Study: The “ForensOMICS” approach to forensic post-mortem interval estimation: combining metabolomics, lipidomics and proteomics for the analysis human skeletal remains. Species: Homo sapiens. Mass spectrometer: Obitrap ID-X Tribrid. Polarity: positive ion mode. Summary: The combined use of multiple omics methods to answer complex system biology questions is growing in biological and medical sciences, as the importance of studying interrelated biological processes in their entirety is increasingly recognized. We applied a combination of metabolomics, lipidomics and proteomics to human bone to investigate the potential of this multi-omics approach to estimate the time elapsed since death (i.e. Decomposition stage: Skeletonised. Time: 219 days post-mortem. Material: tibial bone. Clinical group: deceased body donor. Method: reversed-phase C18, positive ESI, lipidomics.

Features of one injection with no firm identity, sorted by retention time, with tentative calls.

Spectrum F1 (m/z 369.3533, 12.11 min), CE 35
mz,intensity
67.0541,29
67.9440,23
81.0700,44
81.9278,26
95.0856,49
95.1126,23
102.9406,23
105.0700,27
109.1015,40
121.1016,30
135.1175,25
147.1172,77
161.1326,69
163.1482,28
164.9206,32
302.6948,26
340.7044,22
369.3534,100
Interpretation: [M+H-2H2O]+ of C27H48O2; a weak lead is 5-beta-cholestan-3-beta,6-beta-diol, CC(C)CCCC(C)C1CCC2C3CC(O)C4CC(O)CCC4(C)C3CCC12C or something close to it. A better scan would help confirm this.
Peak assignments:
  369.3534: C27H45+ (precursor)
  163.1482: C12H19+
  161.1326: C12H17+
  147.1172: C11H15+
  135.1175: C10H15+
  121.1016: C9H13+
  109.1015: C8H13+
  105.0700: C8H9+
  95.0856: C7H11+
  81.0700: C6H9+
  67.0541: C5H7+

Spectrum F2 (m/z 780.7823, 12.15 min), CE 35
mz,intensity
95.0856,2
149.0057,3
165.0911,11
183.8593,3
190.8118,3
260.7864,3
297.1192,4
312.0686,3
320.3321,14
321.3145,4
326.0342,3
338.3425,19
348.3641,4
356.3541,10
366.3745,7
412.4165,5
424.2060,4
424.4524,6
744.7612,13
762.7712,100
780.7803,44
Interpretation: Tentatively the lipid Cer 50:0;O3 (C50H101NO4, [M+H]+).
Peak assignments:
  780.7803: C50H102NO4+ (precursor)
  762.7712: C50H100NO3+ (H2O lost)
  744.7612: C50H98NO2+ (2 H2O lost)
  424.4524: C28H58NO+
  412.4165: C26H54NO2+
  366.3745: C24H48NO+
  338.3425: C22H44NO+
  321.3145: C22H41O+
  320.3321: C22H42N+
  165.0911: C10H13O2+

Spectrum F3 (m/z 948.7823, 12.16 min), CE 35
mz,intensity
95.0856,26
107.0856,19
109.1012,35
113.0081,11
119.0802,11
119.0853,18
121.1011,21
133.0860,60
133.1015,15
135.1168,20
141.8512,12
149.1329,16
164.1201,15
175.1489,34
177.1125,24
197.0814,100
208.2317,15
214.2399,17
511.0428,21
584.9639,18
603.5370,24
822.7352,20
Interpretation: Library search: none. No confident formula. By mass alone: 149.1329 C11H17+, 135.1168 C10H15+, 121.1011 C9H13+, 119.0853 C9H11+, 109.1012 C8H13+, 107.0856 C8H11+, 95.0856 C7H11+. The spectrum may be mixed.

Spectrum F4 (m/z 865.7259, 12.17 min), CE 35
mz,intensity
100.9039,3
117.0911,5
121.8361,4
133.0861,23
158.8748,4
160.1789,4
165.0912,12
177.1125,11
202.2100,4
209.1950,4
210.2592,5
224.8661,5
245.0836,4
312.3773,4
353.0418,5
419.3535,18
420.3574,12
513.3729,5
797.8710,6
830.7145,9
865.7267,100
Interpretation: Likely formula C54H98O6 ([M+Na]+, ion C54H98NaO6+). A better scan would help confirm this. The spectrum may be mixed.
Peak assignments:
  865.7267: C54H98NaO6+ (precursor)
  419.3535: C27H47O3+
  165.0912: C10H13O2+
  117.0911: C6H13O2+

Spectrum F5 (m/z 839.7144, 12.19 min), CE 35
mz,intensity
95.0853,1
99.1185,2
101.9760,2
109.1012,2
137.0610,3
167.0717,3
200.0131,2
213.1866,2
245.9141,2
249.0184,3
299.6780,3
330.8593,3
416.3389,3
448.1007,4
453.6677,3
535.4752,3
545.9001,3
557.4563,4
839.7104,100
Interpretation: Ion formula probably C52H96NaO6+. This ion alone may not settle the call.

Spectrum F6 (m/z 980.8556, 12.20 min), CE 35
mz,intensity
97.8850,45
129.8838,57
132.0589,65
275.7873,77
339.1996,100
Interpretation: Ion formula probably C63H112NO6+. The selected precursor is its M+2 isotope peak.

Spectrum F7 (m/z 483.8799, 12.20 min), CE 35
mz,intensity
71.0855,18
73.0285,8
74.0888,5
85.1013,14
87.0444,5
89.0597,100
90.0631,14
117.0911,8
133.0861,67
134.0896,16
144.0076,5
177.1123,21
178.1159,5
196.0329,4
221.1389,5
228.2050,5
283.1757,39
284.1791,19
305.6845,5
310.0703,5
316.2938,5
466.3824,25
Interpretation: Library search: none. No confident formula. By mass alone: 117.0911 C6H13O2+, 89.0597 C4H9O2+, 85.1013 C6H13+, 73.0285 C3H5O2+, 71.0855 C5H11+. Commonly read as 89.0597 (polyethylene glycol unit), though other structures fit. The spectrum may be mixed.

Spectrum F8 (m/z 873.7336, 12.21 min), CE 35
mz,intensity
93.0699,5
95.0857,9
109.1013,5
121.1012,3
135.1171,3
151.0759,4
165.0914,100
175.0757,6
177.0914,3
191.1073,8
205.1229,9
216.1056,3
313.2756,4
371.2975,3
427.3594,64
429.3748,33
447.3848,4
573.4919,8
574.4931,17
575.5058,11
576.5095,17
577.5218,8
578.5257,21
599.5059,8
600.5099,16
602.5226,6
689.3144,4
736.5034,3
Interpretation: Ion formula probably C56H98NaO5+. This ion alone may not settle the call. The spectrum may be mixed.
Peak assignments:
  599.5059: C39H67O4+
  575.5058: C37H67O4+
  447.3848: C29H51O3+
  205.1229: C13H17O2+
  191.1073: C12H15O2+
  175.0757: C11H11O2+
  165.0914: C10H13O2+
  151.0759: C9H11O2+
  109.1013: C8H13+
  95.0857: C7H11+
  93.0699: C7H9+

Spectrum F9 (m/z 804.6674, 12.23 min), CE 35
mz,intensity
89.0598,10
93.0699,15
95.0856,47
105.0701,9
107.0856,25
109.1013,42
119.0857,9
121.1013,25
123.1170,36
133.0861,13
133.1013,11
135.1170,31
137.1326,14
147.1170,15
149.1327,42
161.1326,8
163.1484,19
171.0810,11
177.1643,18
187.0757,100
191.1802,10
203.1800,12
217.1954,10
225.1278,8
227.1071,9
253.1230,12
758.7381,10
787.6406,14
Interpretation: Likely formula C56H82O2 ([M+NH4]+, ion C56H86NO2+). Likely class: Prenol lipids.
Peak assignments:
  787.6406: C56H83O2+ (NH3 lost)
  253.1230: C17H17O2+
  227.1071: C15H15O2+
  225.1278: C16H17O+
  217.1954: C16H25+
  203.1800: C15H23+
  191.1802: C14H23+
  187.0757: C12H11O2+
  177.1643: C13H21+
  171.0810: C12H11O+
  163.1484: C12H19+
  161.1326: C12H17+
  149.1327: C11H17+
  147.1170: C11H15+
  137.1326: C10H17+
  135.1170: C10H15+
  123.1170: C9H15+
  121.1013: C9H13+
  119.0857: C9H11+
  109.1013: C8H13+
  107.0856: C8H11+
  105.0701: C8H9+
  95.0856: C7H11+
  93.0699: C7H9+
Chance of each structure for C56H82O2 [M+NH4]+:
  menaquinol-9, CC(C)=CCCC(C)=CCCC(C)=CCCC(C)=CCCC(C)=CCCC(C)=CCCC(C)=CCCC(C)=CCCC(C)=CCc1c(C)c(O)c2ccccc2c1O 0.30
  CCC(C)=CCCC(C)=CCCC(C)=CCCC(C)=CCCC(C)=CCCC(C)=CCCC(C)=CCC(C)CCCC(C)=CCC1=C(C)C(=O)c2ccccc2C1=O 0.04
  other 0.66

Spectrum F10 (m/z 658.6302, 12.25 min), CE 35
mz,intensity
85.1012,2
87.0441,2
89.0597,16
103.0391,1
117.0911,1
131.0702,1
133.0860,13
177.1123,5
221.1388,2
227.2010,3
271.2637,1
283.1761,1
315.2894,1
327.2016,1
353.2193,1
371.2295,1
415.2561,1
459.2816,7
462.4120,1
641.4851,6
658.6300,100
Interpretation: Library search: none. No confident formula. By mass alone: 89.0597 C4H9O2+, 87.0441 C4H7O2+, 85.1012 C6H13+. Commonly read as 89.0597 (polyethylene glycol unit), though other structures fit. The spectrum may be mixed.

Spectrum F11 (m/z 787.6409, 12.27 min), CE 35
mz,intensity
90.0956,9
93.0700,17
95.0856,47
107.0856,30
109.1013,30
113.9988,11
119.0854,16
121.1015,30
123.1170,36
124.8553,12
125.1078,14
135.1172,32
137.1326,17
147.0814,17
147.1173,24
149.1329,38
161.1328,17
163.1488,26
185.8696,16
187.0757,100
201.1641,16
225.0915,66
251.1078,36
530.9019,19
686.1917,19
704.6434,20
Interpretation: Likely formula C56H82O2 ([M+H]+, ion C56H83O2+). Likely class: Prenol lipids.
Peak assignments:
  251.1078: C17H15O2+
  225.0915: C15H13O2+
  201.1641: C15H21+
  187.0757: C12H11O2+
  163.1488: C12H19+
  161.1328: C12H17+
  149.1329: C11H17+
  147.1173: C11H15+
  147.0814: C10H11O+
  137.1326: C10H17+
  135.1172: C10H15+
  123.1170: C9H15+
  121.1015: C9H13+
  119.0854: C9H11+
  109.1013: C8H13+
  107.0856: C8H11+
  95.0856: C7H11+
  93.0700: C7H9+
Chance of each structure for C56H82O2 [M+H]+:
  CC(=CCCC(C)=CCCC(C)=CCCC(C)=CCC1=C(C)C(=O)c2ccccc2C1=O)CCC=C(C)CCC=C(C)CCC=C(C)CCC=C(C)CCCC(C)C (in silico) 0.10
  CCC(C)=CCCC(C)=CCCC(C)=CCCC(C)=CCCC(C)=CCCC(C)=CCCC(C)=CCC(C)CCCC(C)=CCC1=C(C)C(=O)c2ccccc2C1=O 0.04
  other 0.86

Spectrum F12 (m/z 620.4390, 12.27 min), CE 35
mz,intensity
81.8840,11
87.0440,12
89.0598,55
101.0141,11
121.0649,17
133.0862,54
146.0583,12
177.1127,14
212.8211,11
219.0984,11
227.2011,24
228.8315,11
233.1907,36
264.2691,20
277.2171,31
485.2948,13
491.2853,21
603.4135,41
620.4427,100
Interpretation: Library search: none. No confident formula. By mass alone: 121.0649 C8H9O+, 89.0598 C4H9O2+, 87.0440 C4H7O2+. Commonly read as 89.0598 (polyethylene glycol unit), though other structures fit.

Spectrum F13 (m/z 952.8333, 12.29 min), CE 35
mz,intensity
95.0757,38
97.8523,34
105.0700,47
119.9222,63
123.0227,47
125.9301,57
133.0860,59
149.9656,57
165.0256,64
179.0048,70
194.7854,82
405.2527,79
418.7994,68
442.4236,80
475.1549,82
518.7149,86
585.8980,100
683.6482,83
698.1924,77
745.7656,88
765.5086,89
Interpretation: Ion formula C61H110NO6+; adduct and structure open. A better scan would help confirm this. Some main peaks are unassigned, so the spectrum may be mixed.

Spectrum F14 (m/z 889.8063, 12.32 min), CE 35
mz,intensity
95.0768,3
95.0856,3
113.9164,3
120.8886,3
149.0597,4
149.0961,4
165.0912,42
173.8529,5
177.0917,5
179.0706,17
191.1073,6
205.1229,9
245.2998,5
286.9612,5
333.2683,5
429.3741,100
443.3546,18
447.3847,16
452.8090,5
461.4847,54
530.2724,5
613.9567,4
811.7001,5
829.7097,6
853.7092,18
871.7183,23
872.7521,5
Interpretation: Ion formula probably C56H106NO6+. The spectrum may be mixed.

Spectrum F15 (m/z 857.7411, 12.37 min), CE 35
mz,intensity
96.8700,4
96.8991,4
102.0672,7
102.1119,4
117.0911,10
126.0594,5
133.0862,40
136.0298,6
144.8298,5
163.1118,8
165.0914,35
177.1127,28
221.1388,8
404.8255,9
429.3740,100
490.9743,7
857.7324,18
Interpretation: Ion formula probably C58H97O4+. This ion alone may not settle the call. The spectrum may be mixed.
Peak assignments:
  857.7324: C58H97O4+ (precursor)
  429.3740: C29H49O2+
  165.0914: C10H13O2+
  163.1118: C11H15O+
  117.0911: C6H13O2+
